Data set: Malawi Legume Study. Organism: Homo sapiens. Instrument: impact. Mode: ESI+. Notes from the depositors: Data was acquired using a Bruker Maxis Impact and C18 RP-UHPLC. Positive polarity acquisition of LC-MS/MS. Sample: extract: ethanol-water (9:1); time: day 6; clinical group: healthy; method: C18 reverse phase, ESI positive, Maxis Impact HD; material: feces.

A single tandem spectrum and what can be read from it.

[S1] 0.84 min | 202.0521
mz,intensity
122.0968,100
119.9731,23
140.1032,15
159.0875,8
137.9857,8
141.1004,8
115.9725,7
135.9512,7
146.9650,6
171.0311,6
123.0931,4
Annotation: The ion is C6H13NNaO3S+. This scan alone may not settle the call. Some main peaks are unassigned, so the spectrum may be mixed.
